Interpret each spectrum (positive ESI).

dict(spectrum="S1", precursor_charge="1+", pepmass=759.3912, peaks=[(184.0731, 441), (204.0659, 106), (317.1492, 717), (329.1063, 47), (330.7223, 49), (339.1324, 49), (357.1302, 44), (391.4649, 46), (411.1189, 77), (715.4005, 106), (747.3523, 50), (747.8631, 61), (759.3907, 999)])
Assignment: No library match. Formula candidates: C36H59N2O15+ 0.09. Losses from the precursor: CO2 to 715.4005. Retention 6.8 min.

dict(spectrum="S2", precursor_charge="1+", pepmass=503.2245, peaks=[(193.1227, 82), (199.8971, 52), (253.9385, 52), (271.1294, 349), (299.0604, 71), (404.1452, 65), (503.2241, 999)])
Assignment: Ion formula probably C25H36NaO9+. Estimated probability 0.51. Retention 6.9 min.
Fragment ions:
- 193.1227: C12H17O2+
- 271.1294: C15H20NaO3+
- 404.1452: C19H25NaO8+•
- 503.2241: C25H36NaO9+ precursor

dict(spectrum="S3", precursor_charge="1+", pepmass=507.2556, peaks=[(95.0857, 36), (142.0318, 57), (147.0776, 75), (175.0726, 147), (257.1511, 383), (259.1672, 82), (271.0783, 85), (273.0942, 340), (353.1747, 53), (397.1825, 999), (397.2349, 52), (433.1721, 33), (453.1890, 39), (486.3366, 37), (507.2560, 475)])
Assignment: Ion formula probably C25H40NaO9+. Estimated probability 0.71. Retention 7.0 min.
Fragment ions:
- 147.0776: C8H12NaO+
- 175.0726: C9H12NaO2+
- 257.1511: C15H22NaO2+
- 259.1672: C15H24NaO2+
- 271.0783: C10H16NaO7+
- 273.0942: C10H18NaO7+
- 353.1747: C22H25O4+
- 397.1825: C18H30NaO8+
- 397.2349: C23H34NaO4+
- 507.2560: C25H40NaO9+ precursor

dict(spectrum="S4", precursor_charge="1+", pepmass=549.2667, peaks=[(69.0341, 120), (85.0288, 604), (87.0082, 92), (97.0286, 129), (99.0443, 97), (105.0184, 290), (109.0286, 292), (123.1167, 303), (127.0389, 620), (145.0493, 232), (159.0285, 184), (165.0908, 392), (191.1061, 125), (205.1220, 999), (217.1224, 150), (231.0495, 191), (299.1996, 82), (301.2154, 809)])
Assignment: Ion formula probably C29H41O10+. A better scan would help confirm this. Estimated probability 0.88. Retention 7.0 min.
Fragment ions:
- 69.0341: C4H5O+
- 85.0288: C4H5O2+
- 87.0082: C3H3O3+
- 97.0286: C5H5O2+
- 99.0443: C5H7O2+
- 105.0184: C3H5O4+
- 109.0286: C6H5O2+
- 123.1167: C9H15+
- 127.0389: C6H7O3+
- 145.0493: C6H9O4+
- 159.0285: C6H7O5+
- 165.0908: C10H13O2+
- 191.1061: C12H15O2+
- 205.1220: C13H17O2+
- 217.1224: C14H17O2+
- 231.0495: C9H11O7+
- 299.1996: C20H27O2+
- 301.2154: C20H29O2+

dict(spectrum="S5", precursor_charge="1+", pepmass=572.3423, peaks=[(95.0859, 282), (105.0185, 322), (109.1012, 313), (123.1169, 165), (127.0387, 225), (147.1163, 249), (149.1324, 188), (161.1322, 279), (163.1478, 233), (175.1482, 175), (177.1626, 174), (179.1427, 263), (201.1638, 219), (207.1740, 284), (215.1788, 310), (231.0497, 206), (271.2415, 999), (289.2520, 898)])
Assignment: Ion formula probably C29H50NO10+. Likely class: Prenol lipids. Estimated probability 0.81. Retention 7.0 min.
Fragment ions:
- 95.0859: C7H11+
- 105.0185: C3H5O4+
- 109.1012: C8H13+
- 123.1169: C9H15+
- 127.0387: C6H7O3+
- 147.1163: C11H15+
- 149.1324: C11H17+
- 161.1322: C12H17+
- 163.1478: C12H19+
- 175.1482: C13H19+
- 177.1626: C13H21+
- 179.1427: C12H19O+
- 201.1638: C15H21+
- 207.1740: C14H23O+
- 215.1788: C16H23+
- 231.0497: C9H11O7+
- 271.2415: C20H31+
- 289.2520: C20H33O+

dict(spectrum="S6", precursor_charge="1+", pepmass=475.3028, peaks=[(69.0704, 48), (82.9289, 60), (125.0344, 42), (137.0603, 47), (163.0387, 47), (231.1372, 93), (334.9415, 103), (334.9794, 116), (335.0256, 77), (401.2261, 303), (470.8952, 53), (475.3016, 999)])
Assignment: Ion formula probably C26H44NaO6+. A better scan would help confirm this. Retention 7.1 min.

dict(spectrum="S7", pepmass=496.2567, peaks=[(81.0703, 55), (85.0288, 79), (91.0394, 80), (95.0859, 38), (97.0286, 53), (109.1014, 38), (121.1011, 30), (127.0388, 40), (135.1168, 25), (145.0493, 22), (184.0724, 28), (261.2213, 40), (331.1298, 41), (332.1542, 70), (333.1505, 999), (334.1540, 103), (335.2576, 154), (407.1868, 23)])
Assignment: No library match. Formula: undetermined. Fragments with one fitting formula: 97.0286 C5H5O2+, 91.0394 C3H7O3+, 85.0288 C4H5O2+, 81.0703 C6H9+. Retention 7.4 min.

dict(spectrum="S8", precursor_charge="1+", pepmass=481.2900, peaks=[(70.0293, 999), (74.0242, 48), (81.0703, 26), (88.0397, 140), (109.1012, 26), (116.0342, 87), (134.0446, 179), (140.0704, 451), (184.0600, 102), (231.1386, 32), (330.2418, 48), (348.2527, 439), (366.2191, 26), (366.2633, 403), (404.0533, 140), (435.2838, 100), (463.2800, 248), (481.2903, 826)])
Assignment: Ion C25H41N2O7+, likely [M+H]+ of C25H40N2O7; structure open. Likely class: Carboxylic acids and derivatives. Estimated probability 0.86. Retention 7.4 min.
Fragment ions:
- 70.0293: C3H4NO+
- 74.0242: C2H4NO2+
- 88.0397: C3H6NO2+
- 116.0342: C4H6NO3+
- 134.0446: C4H8NO4+
- 140.0704: C7H10NO2+
- 184.0600: C8H10NO4+
- 330.2418: C21H32NO2+
- 348.2527: C21H34NO3+
- 366.2633: C21H36NO4+
- 435.2838: C24H39N2O5+ (CH2O2 lost)
- 463.2800: C25H39N2O6+ (H2O lost)
- 481.2903: C25H41N2O7+ precursor

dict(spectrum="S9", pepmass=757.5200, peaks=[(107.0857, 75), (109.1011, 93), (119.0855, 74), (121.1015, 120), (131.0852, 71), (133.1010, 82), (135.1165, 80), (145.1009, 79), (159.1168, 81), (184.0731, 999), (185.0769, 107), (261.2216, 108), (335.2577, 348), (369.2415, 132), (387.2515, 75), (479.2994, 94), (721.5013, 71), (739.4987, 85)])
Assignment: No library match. Formula: undetermined. Fragments with one fitting formula: 159.1168 C12H15+, 145.1009 C11H13+, 135.1165 C10H15+, 133.1010 C10H13+, 131.0852 C10H11+, 121.1015 C9H13+, 119.0855 C9H11+, 109.1011 C8H13+, 107.0857 C8H11+. Retention 7.5 min.

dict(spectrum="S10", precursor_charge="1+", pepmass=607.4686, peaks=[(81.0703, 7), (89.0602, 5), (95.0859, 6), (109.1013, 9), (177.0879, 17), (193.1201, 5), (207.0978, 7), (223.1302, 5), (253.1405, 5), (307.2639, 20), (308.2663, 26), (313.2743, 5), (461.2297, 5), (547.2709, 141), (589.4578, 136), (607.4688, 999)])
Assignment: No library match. Formula: undetermined. Losses from the precursor: H2O to 589.4578. Fragments with one fitting formula: 109.1013 C8H13+. Retention 7.7 min.

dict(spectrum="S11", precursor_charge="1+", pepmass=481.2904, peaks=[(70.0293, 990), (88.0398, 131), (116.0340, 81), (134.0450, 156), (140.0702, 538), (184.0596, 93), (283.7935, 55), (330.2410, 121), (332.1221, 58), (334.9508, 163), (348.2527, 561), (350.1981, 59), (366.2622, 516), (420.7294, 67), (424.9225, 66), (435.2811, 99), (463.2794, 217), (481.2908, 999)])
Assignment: Ion C25H41N2O7+, likely [M+H]+ of C25H40N2O7; structure open. Estimated probability 0.85. Retention 8.6 min.
Fragment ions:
- 70.0293: C3H4NO+
- 88.0398: C3H6NO2+
- 116.0340: C4H6NO3+
- 134.0450: C4H8NO4+
- 140.0702: C7H10NO2+
- 184.0596: C8H10NO4+
- 330.2410: C21H32NO2+
- 348.2527: C21H34NO3+
- 366.2622: C21H36NO4+
- 463.2794: C25H39N2O6+ (H2O lost)
- 481.2908: C25H41N2O7+ precursor

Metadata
Sample origin: Thymus praecox
MS platform: Orbitrap Fusion
Setting: botanical garden, adult live plants
Material: stem
Data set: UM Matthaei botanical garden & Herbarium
Tags: Plant peptides
Accession: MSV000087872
